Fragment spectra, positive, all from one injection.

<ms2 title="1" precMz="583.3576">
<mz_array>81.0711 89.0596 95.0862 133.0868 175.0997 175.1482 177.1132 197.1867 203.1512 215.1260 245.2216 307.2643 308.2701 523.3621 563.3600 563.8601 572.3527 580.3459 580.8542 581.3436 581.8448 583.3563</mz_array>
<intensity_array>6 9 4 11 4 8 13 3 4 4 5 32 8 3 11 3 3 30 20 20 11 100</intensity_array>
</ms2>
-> Small ions: 89.0596 C4H9O2+. Often a marker: 89.0596 (polyethylene glycol unit); isomers are possible. Observed at 347 s.

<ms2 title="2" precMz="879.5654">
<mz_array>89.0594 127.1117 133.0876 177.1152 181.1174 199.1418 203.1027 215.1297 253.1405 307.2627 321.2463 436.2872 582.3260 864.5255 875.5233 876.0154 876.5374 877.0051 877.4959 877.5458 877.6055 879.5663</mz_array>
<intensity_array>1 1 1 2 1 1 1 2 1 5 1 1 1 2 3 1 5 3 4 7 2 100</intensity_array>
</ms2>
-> Small ions: 127.1117 C8H15O+, 89.0594 C4H9O2+. Often a marker: 89.0594 (polyethylene glycol unit); isomers are possible. Observed at 347 s.

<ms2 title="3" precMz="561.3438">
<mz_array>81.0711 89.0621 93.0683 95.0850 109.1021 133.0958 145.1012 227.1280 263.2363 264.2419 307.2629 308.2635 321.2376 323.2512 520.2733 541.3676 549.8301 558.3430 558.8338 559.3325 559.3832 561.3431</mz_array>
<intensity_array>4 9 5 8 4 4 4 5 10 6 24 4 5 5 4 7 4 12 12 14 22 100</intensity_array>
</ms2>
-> Best ion formula, uncertain: C32H49O8+. This scan alone may not settle the call. Observed at 348 s.

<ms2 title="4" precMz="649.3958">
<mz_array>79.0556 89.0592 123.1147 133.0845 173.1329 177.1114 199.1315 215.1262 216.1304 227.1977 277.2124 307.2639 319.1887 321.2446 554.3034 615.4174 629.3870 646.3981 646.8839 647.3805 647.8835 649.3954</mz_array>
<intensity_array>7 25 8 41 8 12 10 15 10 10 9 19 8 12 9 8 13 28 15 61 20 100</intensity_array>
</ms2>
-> Small ions: 89.0592 C4H9O2+. Often a marker: 89.0592 (polyethylene glycol unit); isomers are possible. Observed at 341 s.

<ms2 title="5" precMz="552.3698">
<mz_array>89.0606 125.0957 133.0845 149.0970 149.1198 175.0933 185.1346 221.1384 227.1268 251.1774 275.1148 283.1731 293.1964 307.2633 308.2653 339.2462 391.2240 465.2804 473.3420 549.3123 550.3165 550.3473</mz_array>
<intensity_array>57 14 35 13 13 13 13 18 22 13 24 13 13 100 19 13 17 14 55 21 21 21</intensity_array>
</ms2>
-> Small ions: 125.0957 C8H13O+. Observed at 341 s.

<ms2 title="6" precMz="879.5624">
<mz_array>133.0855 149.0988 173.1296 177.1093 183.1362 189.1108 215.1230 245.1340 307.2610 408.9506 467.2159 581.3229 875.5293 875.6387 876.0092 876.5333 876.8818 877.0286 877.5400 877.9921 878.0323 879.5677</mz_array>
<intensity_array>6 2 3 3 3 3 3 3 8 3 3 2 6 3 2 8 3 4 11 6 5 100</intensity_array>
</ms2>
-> Unassigned. Observed at 342 s.

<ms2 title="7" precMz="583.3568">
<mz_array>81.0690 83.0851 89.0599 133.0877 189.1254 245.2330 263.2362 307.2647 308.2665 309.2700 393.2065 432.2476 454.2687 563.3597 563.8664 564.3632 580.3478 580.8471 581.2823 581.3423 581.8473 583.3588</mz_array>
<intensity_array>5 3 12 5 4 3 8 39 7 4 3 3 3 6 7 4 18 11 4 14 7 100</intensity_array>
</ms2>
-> Small ions: 89.0599 C4H9O2+, 83.0851 C6H11+. Often a marker: 89.0599 (polyethylene glycol unit); isomers are possible. Observed at 347 s.

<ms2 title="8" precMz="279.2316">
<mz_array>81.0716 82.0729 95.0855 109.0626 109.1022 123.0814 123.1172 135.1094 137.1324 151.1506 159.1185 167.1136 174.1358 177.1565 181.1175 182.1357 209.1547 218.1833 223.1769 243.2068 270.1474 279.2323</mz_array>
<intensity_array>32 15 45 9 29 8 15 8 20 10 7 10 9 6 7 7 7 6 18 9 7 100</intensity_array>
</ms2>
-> Main product ions: 137.1324 C10H17+, 123.1172 C9H15+, 95.0855 C7H11+. Composition C18H31O2+; not identified further. Observed at 341 s.

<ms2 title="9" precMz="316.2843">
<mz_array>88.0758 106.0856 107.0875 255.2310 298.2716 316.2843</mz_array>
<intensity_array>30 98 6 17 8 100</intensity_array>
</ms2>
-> Main product ions: 255.2310 C16H31O2+, 106.0856 C4H12NO2+, 88.0758 C4H10NO+. Likely N,N-bis(2-hydroxyethyl)tetradecanamide, CCCCCCCCCCCCCC(=O)N(CCO)CCO or a close isomer (C18H37NO3, [M+H]+). Likely class: Fatty Acyls. Observed at 345 s.
Structure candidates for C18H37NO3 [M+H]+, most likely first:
N,N-bis(2-hydroxyethyl)tetradecanamide, CCCCCCCCCCCCCC(=O)N(CCO)CCO: 72%
other: 28%

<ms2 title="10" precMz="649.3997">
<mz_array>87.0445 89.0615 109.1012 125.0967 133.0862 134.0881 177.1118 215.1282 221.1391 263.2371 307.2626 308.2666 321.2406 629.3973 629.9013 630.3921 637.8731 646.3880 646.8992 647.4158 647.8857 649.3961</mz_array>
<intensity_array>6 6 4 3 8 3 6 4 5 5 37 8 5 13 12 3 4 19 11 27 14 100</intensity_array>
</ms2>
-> Small ions: 109.1012 C8H13+. Observed at 348 s.

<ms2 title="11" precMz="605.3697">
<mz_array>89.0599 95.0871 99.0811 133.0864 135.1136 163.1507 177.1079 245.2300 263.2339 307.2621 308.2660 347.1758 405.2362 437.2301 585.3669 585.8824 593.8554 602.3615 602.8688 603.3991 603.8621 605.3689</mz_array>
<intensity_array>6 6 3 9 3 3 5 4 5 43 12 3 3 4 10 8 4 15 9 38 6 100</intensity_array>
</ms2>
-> Best ion formula, uncertain: C34H53O9+. This scan alone may not settle the call. Observed at 347 s.

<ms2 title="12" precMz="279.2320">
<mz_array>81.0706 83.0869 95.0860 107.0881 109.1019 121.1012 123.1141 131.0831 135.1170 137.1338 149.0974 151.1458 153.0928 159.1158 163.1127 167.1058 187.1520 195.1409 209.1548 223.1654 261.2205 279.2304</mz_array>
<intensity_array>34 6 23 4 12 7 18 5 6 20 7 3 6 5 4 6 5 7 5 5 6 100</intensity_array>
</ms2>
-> Composition C18H31O2+; not identified further. This scan alone may not settle the call. Observed at 342 s.

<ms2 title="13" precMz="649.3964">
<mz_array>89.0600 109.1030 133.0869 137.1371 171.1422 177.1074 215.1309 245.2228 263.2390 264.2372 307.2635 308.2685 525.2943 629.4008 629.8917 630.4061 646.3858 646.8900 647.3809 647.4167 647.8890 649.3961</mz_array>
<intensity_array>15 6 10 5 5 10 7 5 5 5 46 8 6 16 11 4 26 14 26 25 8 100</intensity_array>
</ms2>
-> Small ions: 89.0600 C4H9O2+. Often a marker: 89.0600 (polyethylene glycol unit); isomers are possible. Observed at 345 s.

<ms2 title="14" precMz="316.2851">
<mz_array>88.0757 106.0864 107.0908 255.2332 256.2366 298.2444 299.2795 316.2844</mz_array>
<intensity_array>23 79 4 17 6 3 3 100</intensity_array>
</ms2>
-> Likely formula C18H37NO3 ([M+H]+, ion C18H38NO3+). This scan alone may not settle the call. Observed at 346 s.
Structure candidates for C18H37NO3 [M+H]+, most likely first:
N,N-bis(2-hydroxyethyl)tetradecanamide, CCCCCCCCCCCCCC(=O)N(CCO)CCO: 25%
other: 75%

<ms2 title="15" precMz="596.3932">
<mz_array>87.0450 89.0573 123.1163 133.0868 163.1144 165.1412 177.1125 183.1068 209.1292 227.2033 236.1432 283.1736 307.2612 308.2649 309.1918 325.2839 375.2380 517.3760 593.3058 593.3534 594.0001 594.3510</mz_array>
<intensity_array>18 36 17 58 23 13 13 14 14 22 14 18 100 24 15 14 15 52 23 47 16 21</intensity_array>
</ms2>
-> Small ions: 123.1163 C9H15+. Observed at 341 s.

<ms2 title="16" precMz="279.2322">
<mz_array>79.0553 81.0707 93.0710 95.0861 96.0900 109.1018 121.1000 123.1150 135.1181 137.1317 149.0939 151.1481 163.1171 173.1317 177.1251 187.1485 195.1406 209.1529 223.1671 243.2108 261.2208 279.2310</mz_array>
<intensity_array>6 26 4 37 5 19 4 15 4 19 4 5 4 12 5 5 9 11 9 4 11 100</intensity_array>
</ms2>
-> Composition C18H31O2+; not identified further. This scan alone may not settle the call. Observed at 343 s.

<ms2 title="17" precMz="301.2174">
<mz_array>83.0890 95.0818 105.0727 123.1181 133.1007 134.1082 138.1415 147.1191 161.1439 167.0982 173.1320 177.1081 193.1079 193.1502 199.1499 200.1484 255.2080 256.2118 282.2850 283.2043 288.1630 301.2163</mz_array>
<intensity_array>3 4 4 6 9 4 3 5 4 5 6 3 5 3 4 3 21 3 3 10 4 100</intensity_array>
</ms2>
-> Small ions: 173.1320 C13H17+. Observed at 340 s.

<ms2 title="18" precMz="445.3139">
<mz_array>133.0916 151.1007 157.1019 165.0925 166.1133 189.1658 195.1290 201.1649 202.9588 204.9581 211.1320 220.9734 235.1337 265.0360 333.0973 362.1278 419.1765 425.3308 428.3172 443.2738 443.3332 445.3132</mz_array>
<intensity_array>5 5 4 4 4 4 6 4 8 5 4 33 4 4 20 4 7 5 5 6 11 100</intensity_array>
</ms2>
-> Composition C22H46NaO7+; not identified further. This ion alone may not settle the call. Observed at 342 s.

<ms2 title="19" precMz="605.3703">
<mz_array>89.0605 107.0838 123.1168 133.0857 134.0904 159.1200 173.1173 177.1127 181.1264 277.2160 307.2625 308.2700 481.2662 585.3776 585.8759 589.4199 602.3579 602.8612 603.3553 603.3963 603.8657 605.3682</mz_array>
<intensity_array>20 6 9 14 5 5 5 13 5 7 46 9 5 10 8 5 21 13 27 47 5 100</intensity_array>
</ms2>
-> Best ion formula, uncertain: C34H53O9+. This scan alone may not settle the call. Observed at 346 s.

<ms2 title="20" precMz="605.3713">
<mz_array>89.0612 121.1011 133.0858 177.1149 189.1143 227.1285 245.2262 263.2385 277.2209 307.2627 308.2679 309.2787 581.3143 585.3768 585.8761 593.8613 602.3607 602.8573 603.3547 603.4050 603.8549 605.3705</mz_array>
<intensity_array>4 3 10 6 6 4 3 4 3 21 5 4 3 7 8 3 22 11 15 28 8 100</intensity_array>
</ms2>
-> Small ions: 121.1011 C9H13+. Observed at 347 s.

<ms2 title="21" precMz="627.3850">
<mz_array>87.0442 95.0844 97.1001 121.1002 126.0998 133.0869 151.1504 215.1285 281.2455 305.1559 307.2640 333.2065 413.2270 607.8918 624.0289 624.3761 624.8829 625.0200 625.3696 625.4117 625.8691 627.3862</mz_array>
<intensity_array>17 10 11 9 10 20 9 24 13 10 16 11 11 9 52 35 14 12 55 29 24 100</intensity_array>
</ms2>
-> Best ion formula, uncertain: C35H56NaO8+. This scan alone may not settle the call. Observed at 340 s.

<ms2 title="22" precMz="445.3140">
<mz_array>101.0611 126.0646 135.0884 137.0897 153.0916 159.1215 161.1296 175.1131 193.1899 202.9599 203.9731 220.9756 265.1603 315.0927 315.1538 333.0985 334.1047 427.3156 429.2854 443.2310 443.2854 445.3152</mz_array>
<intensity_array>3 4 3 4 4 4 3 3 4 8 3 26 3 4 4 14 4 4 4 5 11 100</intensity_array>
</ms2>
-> Composition C22H46NaO7+; not identified further. This ion alone may not settle the call. Observed at 344 s.
